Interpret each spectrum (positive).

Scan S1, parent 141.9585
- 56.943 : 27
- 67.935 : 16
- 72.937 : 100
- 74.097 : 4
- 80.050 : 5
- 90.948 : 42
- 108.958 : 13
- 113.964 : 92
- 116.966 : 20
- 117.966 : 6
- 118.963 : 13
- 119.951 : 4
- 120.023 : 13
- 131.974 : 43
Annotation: Likely inorganic or metal-containing ion. (p = 0.80). It comes off at 1.2 min.

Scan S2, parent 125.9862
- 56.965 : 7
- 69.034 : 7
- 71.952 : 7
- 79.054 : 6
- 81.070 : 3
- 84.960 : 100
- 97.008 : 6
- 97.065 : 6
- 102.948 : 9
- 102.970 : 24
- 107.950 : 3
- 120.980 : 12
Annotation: Likely inorganic or metal-containing ion. (p = 0.80). It comes off at 1.0 min.

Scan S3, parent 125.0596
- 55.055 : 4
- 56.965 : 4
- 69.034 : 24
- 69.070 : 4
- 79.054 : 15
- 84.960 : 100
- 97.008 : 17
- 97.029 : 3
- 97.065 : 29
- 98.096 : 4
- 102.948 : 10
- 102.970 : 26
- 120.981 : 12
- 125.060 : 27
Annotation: Composition C7H9O2+; not identified further. It comes off at 1.4 min.

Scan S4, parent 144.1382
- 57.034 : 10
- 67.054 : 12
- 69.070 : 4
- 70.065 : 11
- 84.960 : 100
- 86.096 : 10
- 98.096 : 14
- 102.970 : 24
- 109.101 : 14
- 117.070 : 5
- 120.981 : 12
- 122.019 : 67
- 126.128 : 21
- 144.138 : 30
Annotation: C8H18NO+; most likely C8H17NO as [M+H]+. No structure assigned. Much of the strong signal is not assigned to this ion. It comes off at 1.3 min.

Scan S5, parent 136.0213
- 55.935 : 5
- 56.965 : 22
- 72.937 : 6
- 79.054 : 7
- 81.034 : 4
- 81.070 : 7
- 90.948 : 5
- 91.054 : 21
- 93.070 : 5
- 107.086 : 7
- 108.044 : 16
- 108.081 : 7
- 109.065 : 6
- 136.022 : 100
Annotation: Likely inorganic or metal-containing ion. A better scan would help confirm this. (p = 0.77). It comes off at 0.8 min.

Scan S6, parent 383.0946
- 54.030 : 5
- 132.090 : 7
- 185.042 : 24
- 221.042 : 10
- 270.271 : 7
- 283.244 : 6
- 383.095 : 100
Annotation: C15H20NaO10+; most likely C15H20O10 as [M+Na]+. No structure assigned. (p = 0.74). It comes off at 0.9 min.
Peak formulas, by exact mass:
m/z 185.042 C6H10NaO5+
m/z 221.042 C9H10NaO5+
m/z 383.095 C15H20NaO10+ (precursor)
Structure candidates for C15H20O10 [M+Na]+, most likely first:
Benzoic acid + 1O, 2MeO, O-Hex, COc1cc(C(=O)OC2OC(CO)C(O)C(O)C2O)cc(OC)c1O (15%)
COc1cc(C(=O)O)cc(CO)c1OC1OC(CO)C(O)C(O)C1O (9%)
Glucosyringic acid, COc1cc(C(=O)O)cc(OC)c1OC1OC(CO)C(O)C(O)C1O (8%)
COc1cc(C(=O)OC2OC(CO)C(O)C(O)C2O)cc(O)c1OC (8%)
none of these (60%)

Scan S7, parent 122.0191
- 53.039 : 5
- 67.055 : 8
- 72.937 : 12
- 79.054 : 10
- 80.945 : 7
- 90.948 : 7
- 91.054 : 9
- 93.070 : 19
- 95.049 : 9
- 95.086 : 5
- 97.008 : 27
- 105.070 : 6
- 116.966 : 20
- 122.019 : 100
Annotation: Unassigned. It comes off at 0.9 min.

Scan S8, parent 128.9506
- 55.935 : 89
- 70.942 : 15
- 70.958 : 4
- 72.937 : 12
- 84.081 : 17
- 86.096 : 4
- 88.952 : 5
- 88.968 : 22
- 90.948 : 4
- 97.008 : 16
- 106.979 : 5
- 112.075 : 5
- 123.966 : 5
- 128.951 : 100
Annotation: Likely inorganic or metal-containing ion. (p = 0.80). It comes off at 1.1 min.

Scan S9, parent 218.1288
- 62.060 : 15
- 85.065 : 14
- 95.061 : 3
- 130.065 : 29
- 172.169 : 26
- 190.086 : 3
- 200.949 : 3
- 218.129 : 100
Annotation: Small ions: 130.065 C9H8N+, 95.061 C5H7N2+, 85.065 C5H9O+. It comes off at 1.0 min.

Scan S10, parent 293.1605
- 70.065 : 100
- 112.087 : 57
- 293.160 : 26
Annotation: Tentative composition C14H21N4O3+. (p = 0.58). It comes off at 0.9 min.
Peak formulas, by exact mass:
m/z 70.065 C4H8N+
m/z 112.087 C5H10N3+
m/z 293.160 C14H21N4O3+ (precursor)

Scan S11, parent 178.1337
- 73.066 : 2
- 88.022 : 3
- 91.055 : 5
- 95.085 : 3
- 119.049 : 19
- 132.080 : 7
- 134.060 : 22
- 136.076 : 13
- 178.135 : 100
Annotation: Tentative composition C10H16N3+. This spectrum alone may not be enough to confirm it. It comes off at 1.2 min.

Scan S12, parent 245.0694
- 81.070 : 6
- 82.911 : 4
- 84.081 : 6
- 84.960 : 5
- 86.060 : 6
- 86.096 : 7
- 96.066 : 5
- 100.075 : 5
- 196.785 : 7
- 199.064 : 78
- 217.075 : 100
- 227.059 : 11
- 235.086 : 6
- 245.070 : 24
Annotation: Likely metal adduct ion. (p = 0.85). It comes off at 0.9 min.

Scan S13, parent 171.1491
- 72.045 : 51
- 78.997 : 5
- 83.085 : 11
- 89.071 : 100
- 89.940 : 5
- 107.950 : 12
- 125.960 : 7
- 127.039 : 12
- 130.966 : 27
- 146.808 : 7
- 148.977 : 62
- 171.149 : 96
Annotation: [M+H]+ of C9H18N2O; best candidate, uncertain: 3-Cyclohexyl-1,1-dimethylurea, CN(C)C(=O)NC1CCCCC1. (p = 0.59). It comes off at 1.3 min.
Peak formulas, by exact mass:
m/z 72.045 C3H6NO+
m/z 83.085 C6H11+
m/z 89.071 C3H9N2O+
m/z 171.149 C9H19N2O+ (precursor)
Structure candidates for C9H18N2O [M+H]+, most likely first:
3-Cyclohexyl-1,1-dimethylurea, CN(C)C(=O)NC1CCCCC1 (59%)
none of these (41%)

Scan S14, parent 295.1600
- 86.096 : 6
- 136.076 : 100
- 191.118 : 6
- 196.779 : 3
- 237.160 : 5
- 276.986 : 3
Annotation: Small ions: 136.076 C8H10NO+, 86.096 C5H12N+. It comes off at 1.4 min.

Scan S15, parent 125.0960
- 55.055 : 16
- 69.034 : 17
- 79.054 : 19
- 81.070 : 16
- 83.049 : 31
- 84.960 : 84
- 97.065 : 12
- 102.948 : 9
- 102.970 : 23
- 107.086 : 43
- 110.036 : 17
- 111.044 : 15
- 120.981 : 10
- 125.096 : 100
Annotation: C8H13O+; most likely C8H12O as [M+H]+. No structure assigned. It comes off at 0.8 min.

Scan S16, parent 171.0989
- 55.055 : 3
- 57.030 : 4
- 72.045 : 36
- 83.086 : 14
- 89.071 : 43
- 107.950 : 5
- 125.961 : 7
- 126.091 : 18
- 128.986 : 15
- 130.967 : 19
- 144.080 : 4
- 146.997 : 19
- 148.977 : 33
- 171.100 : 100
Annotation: Small ions: 126.091 C7H12NO+. It comes off at 1.6 min.

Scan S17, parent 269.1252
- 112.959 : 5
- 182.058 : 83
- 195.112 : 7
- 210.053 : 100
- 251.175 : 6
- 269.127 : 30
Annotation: Likely Hypaphorine, C[N+](C)(C)C(Cc1c[nH]c2ccccc12)C(=O)O (C14H18N2O2, [M+Na]+). A better scan would help confirm this. (p = 0.74). It comes off at 1.3 min.
Peak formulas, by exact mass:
m/z 182.058 C10H9NNaO+
m/z 195.112 C10H15N2O2+
m/z 210.053 C11H9NNaO2+
m/z 269.127 C14H18N2NaO2+ (precursor)
Structure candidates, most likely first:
Hypaphorine, C[N+](C)(C)C(Cc1c[nH]c2ccccc12)C(=O)O as [M+Na]+ (74%)
3-(1H-indol-3-yl)-2-(propylamino)propanoic acid, CCCNC(Cc1c[nH]c2ccccc12)C(=O)O as [M+Na]+ (5%)
none of these (21%)

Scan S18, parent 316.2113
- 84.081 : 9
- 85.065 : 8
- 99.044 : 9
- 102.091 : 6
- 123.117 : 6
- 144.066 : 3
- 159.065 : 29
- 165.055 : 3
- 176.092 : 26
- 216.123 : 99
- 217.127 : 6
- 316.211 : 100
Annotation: [M+H]+ of C16H29NO5; best candidate, uncertain: COC(=O)CCC(=O)OCCN1C(C)(C)CC(O)CC1(C)C. (p = 0.65). It comes off at 1.4 min.
Peak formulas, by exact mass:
m/z 84.081 C5H10N+
m/z 85.065 C5H9O+
m/z 99.044 C5H7O2+
m/z 102.091 C5H12NO+
m/z 123.117 C9H15+
m/z 159.065 C7H11O4+
m/z 176.092 C7H14NO4+
m/z 216.123 C10H18NO4+
m/z 316.211 C16H30NO5+ (precursor)
Structure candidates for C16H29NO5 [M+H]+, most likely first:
COC(=O)CCC(=O)OCCN1C(C)(C)CC(O)CC1(C)C (65%)
C=C(CC(=O)OC)OOCCN1C(C)(C)CC(O)CC1(C)C (6%)
COC(=O)CCC(=O)OCCN1C(C)(C)CCC(O)C1(C)C (3%)
none of these (26%)

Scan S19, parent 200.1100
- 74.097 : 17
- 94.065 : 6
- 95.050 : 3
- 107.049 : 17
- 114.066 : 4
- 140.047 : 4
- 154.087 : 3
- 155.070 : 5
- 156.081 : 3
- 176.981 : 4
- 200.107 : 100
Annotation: Ranked ion formulas (unconfirmed): C10H18NOS+ 0.69. Assuming C10H18NOS+: main product ions: 107.049 C7H7O+, 95.050 C6H7O+, 94.065 C6H8N+, 74.097 C4H12N+. It comes off at 1.0 min.

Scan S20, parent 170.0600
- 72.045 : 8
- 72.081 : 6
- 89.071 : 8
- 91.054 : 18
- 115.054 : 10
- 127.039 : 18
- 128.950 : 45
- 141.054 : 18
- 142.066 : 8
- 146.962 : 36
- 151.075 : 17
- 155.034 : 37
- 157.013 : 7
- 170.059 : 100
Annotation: Composition C11H8NO+; not identified further. A better scan would help confirm this. It comes off at 0.9 min.

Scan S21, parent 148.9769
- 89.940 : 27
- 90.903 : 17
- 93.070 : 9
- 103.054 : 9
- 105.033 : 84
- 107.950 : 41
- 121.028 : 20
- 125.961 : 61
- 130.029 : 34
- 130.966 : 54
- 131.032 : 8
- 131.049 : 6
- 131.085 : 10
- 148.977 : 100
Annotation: Probably not a sample metabolite as such: iron adduct ion, FeC2H7NO3+. (p = 0.97). It comes off at 1.4 min.

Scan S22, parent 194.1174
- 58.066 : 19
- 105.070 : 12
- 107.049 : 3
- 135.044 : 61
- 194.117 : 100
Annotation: C11H16NO2+; most likely C11H16NO2 as [M]+. No structure assigned. (p = 0.87). It comes off at 1.1 min.
Peak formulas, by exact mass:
m/z 58.066 C3H8N+
m/z 105.070 C8H9+
m/z 107.049 C7H7O+
m/z 135.044 C8H7O2+
m/z 194.117 C11H16NO2+ (precursor)
Structure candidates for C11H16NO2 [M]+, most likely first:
(4-carboxyphenyl)methyl-trimethylazanium, C[N+](C)(C)Cc1ccc(C(=O)O)cc1 (53%)
(3-carboxyphenyl)methyl-trimethylazanium, C[N+](C)(C)Cc1cccc(C(=O)O)c1 (6%)
none of these (41%)

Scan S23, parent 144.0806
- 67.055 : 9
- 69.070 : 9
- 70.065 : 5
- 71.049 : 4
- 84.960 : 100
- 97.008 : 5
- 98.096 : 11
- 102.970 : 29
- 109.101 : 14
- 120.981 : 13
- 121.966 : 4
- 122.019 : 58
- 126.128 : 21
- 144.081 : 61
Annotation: Tentative composition C10H10N+. Much of the strong signal is not assigned to this ion. It comes off at 1.3 min.

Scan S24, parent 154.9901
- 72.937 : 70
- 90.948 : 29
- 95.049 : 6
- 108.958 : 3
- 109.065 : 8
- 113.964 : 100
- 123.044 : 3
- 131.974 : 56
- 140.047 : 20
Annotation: Likely inorganic or metal-containing ion. (p = 0.80). It comes off at 1.0 min.

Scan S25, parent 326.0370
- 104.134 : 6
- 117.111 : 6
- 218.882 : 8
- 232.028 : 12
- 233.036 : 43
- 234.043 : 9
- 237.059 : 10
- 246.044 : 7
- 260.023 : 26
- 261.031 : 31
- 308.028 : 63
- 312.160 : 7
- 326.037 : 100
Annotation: Composition C11H12N5O3S2+; not identified further. Class: Pteridines and derivatives. (p = 0.93). It comes off at 1.4 min.
Peak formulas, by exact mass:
m/z 232.028 C9H6N5OS+
m/z 233.036 C9H7N5OS+•
m/z 246.044 C10H8N5OS+
m/z 260.023 C10H6N5O2S+
m/z 261.031 C10H7N5O2S+•
m/z 326.037 C11H12N5O3S2+ (precursor)

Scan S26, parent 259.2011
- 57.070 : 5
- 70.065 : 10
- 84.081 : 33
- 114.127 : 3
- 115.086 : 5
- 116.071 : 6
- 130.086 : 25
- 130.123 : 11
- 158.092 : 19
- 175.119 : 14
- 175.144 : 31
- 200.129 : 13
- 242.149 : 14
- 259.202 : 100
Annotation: C13H27N2O3+; most likely C13H26N2O3 as [M+H]+. No structure assigned. (p = 0.86). It comes off at 0.8 min.
Peak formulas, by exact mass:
m/z 57.070 C4H9+
m/z 70.065 C4H8N+
m/z 84.081 C5H10N+
m/z 114.127 C7H16N+
m/z 115.086 C5H11N2O+
m/z 116.071 C5H10NO2+
m/z 130.086 C6H12NO2+
m/z 130.123 C7H16NO+
m/z 175.144 C8H19N2O2+
m/z 200.129 C10H18NO3+
m/z 259.202 C13H27N2O3+ (precursor)
Structure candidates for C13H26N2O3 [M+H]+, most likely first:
6-(dimethylamino)-2-(pentanoylamino)hexanoic acid, CCCCC(=O)NC(CCCCN(C)C)C(=O)O (28%)
none of these (72%)

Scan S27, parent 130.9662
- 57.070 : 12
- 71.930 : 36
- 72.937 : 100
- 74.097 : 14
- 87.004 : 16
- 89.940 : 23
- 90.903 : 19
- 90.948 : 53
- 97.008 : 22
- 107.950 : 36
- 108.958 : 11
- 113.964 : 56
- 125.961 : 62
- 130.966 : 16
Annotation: Likely inorganic or metal-containing ion. (p = 0.80). It comes off at 1.6 min.

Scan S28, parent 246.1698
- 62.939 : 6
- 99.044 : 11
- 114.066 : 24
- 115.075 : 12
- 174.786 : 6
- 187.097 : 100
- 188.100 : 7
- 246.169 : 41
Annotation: C12H24NO4+; most likely C12H24NO4 as [M]+. No structure assigned. (p = 0.85). It comes off at 1.0 min.
Peak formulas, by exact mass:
m/z 99.044 C5H7O2+
m/z 115.075 C6H11O2+
m/z 187.097 C9H15O4+
m/z 246.169 C12H24NO4+ (precursor)

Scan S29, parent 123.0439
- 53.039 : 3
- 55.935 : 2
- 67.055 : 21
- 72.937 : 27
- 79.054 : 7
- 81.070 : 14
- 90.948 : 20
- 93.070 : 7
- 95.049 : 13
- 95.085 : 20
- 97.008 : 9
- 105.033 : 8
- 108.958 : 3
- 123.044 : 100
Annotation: C7H7O2+; most likely C7H6O2 as [M+H]+. No structure assigned. It comes off at 1.5 min.

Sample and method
Organism: Homo sapiens
MS platform: Q Exactive
Preparation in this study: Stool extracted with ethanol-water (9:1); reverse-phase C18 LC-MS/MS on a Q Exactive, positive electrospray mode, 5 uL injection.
Time: visit 2
Extract: ethanol-water (9:1)
Material: stool
Treatment: baseline (normal sleep)
Method: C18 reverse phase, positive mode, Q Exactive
Project: ONR Primary - Stool
MassIVE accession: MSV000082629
